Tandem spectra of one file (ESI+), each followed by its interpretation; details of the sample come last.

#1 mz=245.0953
69.070 45 C5H9+
70.065 22
86.096 999 C5H12N+
132.102 23
181.097 31
ID: Likely formula C10H16N2O3S ([M+H]+, ion C10H17N2O3S+). Class: Carboxylic acids and derivatives. (p = 0.76) The spectrum may be mixed. RT = 1.1 min Energy setting: 50.
Chance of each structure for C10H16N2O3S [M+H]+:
Cyclo(L-Pro-OMet), C[S+]([O-])CCC1NC(=O)C2CCCN2C1=O (0.15)
none of these (0.85)

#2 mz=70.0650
41.039 8 C3H5+ loss of CH3N
43.054 8 C3H7+ loss of HCN
68.049 9
70.065 999 C4H8N+ (precursor)
ID: Ion formula C4H8N+; adduct and structure open. (p = 0.99). RT = 1.1 min Energy setting: 50.

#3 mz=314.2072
70.065 999 C4H8N+
72.081 125 C4H10N+
169.133 175 C9H17N2O+
197.129 31
ID: [M+H]+ of C15H27N3O4; a weak lead is Pro-Val-Val, CC(C)C(NC(=O)C(NC(=O)C1CCCN1)C(C)C)C(=O)O or something close to it. (p = 0.67). RT = 1.1 min Energy setting: 50.
Chance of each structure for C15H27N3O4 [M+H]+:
Pro-Val-Val, CC(C)C(NC(=O)C(NC(=O)C1CCCN1)C(C)C)C(=O)O (0.67)
none of these (0.33)

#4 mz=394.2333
55.054 78 C4H7+
70.065 54 C4H8N+
72.081 705 C4H10N+
86.096 481 C5H12N+
91.054 116 C7H7+
119.049 73 C8H7O+
120.080 59 C8H10N+
132.103 37
136.076 999 C8H10NO+
185.165 109 C10H21N2O+
235.145 117
329.242 35
347.401 33
ID: [M+H]+ of C20H31N3O5; a weak lead is Tyr-Val-Leu, CC(C)CC(NC(=O)C(NC(=O)C(N)Cc1ccc(O)cc1)C(C)C)C(=O)O or something close to it. (p = 0.52). RT = 1.1 min Energy setting: 50.
Chance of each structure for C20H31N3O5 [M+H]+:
Tyr-Val-Leu, CC(C)CC(NC(=O)C(NC(=O)C(N)Cc1ccc(O)cc1)C(C)C)C(=O)O (0.25)
Tyr-Val-Ile, CCC(C)C(NC(=O)C(NC(=O)C(N)Cc1ccc(O)cc1)C(C)C)C(=O)O (0.07)
none of these (0.68)

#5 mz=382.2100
79.878 211
89.004 168
110.071 999 C5H8N3+
278.854 185
283.126 250
ID: [M+K]+ of C17H33N3O4; a weak lead is Leu-Ile-Val, CCC(C)C(NC(=O)C(N)CC(C)C)C(=O)NC(C(=O)O)C(C)C or something close to it. Another ion of the same compound would help confirm this. (p = 0.51). RT = 1.1 min Energy setting: 50.

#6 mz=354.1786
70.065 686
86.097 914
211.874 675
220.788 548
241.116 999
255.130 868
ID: Ion formula C15H29KN3O4+; adduct and structure open. Another ion of the same compound would help confirm this. RT = 1.1 min Energy setting: 50.

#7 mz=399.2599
69.986 41
70.065 999 C4H8N+
72.081 134 C4H10N+
84.081 42 C5H10N+
86.096 95 C5H12N+
137.060 39
143.119 49
168.068 42
229.155 221 C11H21N2O3+
244.056 40
390.062 38
ID: [M+H]+ of C19H34N4O5; a weak lead is CCC(C)C(NC(=O)C1CCCN1C(=O)C(NC(=O)C(C)N)C(C)C)C(=O)O or something close to it. (p = 0.52). RT = 1.1 min Energy setting: 50.
Chance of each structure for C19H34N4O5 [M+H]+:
CCC(C)C(NC(=O)C1CCCN1C(=O)C(NC(=O)C(C)N)C(C)C)C(=O)O (0.19)
CC(C)CC(NC(=O)C1CCCN1C(=O)C(NC(=O)C(C)N)C(C)C)C(=O)O (in silico) (0.03)
none of these (0.78)

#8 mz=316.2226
55.054 81 C4H7+
72.081 999 C4H10N+
86.096 74 C5H12N+
146.060 24
171.149 172 C9H19N2O+
ID: [M+H]+ of C15H29N3O4; probably CC(C)C(N)C(=O)NC(C(=O)NC(C(=O)O)C(C)C)C(C)C or a near isomer. Class: Polypeptides. (p = 0.77). RT = 1.1 min Energy setting: 50.
Chance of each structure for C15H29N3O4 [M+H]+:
CC(C)C(N)C(=O)NC(C(=O)NC(C(=O)O)C(C)C)C(C)C (0.77)
none of these (0.23)

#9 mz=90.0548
42.328 22
44.049 999 C2H6N+ loss of CH2O2
44.199 24
45.536 22
53.799 21
60.354 25
90.055 31 C3H8NO2+ (precursor)
ID: Likely formula C3H7NO2 ([M+H]+, ion C3H8NO2+). This scan alone may not settle the call. (p = 0.78). RT = 1.1 min Energy setting: 50.
Chance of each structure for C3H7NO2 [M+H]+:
Alanine, CC(N)C(=O)O (0.31)
beta-Alanine, NCCC(=O)O (0.03)
Sarcosine, CNCC(=O)O (0.03)
none of these (0.63)

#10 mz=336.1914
55.054 35
70.065 37
72.081 455 C4H10N+
120.081 999 C8H10N+
219.150 111
237.121 47
264.837 34
336.187 41
ID: Likely formula C17H25N3O4 ([M+H]+, ion C17H26N3O4+). (p = 1.00). RT = 1.1 min Energy setting: 50.
Chance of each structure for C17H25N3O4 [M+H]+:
Phe-Val-Ala, CC(NC(=O)C(NC(=O)C(N)Cc1ccccc1)C(C)C)C(=O)O (0.30)
Val-Phe-Ala, CC(NC(=O)C(Cc1ccccc1)NC(=O)C(N)C(C)C)C(=O)O (0.09)
Val-Ala-Phe, CC(NC(=O)C(N)C(C)C)C(=O)NC(Cc1ccccc1)C(=O)O (0.04)
none of these (0.57)

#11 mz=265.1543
72.081 155 C4H10N+
103.054 98 C8H7+
120.081 999 C8H10N+
167.188 22
ID: [M+H]+ of C14H20N2O3; probably Phenylalanylvaline, CC(C)C(NC(=O)C(N)Cc1ccccc1)C(=O)O or a near isomer. Class: Carboxylic acids and derivatives. (p = 0.79). RT = 1.1 min Energy setting: 50.
Chance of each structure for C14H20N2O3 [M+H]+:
Phenylalanylvaline, CC(C)C(NC(=O)C(N)Cc1ccccc1)C(=O)O (0.79)
none of these (0.21)

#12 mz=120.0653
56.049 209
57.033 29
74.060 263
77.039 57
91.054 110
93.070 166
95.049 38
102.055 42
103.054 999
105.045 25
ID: Ion formula C4H10NO3+; adduct and structure open. RT = 1.1 min Energy setting: 50.

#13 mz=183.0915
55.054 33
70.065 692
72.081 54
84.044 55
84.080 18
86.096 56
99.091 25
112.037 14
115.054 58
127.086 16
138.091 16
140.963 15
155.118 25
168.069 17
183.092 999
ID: Ion formula C12H11N2+; adduct and structure open. RT = 1.1 min Energy setting: 50.

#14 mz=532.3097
72.081 117 C4H10N+
115.112 50 C7H15O+
292.200 131 C14H27N3NaO2+
338.208 72
435.258 376 C20H36N4NaO5+ loss of C5H7NO
471.767 68
481.750 57
532.310 999 C25H43N5NaO6+ (precursor)
ID: Likely formula C25H43N5O6 ([M+Na]+, ion C25H43N5NaO6+). Class: Polypeptides. (p = 0.85). RT = 1.1 min Energy setting: 50.
Chance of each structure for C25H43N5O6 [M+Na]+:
CC(C)C(N)C(=O)NC(C(=O)NC(C(=O)N1CCCC1C(=O)N1CCCC1C(=O)O)C(C)C)C(C)C (0.06)
CC(C)CC(N)C(=O)NC(C)C(=O)NC(CC(C)C)C(=O)N1CCCC1C(=O)N1CCCC1C(=O)O (0.06)
CCC(C)C(NC(=O)C(C)N)C(=O)NC(CC(C)C)C(=O)N1CCCC1C(=O)N1CCCC1C(=O)O (0.03)
none of these (0.85)

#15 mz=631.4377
72.081 999 C4H10N+
171.150 237 C9H19N2O+
310.847 226
324.307 219
533.265 258
ID: Best ion formula, uncertain: C30H59N6O8+. This scan alone may not settle the call. (p = 0.86). RT = 1.1 min Energy setting: 50.
Chance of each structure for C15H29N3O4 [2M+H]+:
CC(C)C(N)C(=O)NC(C(=O)NC(C(=O)O)C(C)C)C(C)C (0.30)
none of these (0.70)

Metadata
Organism: Escherichia coli
MS platform: Thermo Orbitrap Exploris 240
Material: culture supernatant
Time: 2 h
Strain: clinical isolate
Dose: 4x MIC
Sample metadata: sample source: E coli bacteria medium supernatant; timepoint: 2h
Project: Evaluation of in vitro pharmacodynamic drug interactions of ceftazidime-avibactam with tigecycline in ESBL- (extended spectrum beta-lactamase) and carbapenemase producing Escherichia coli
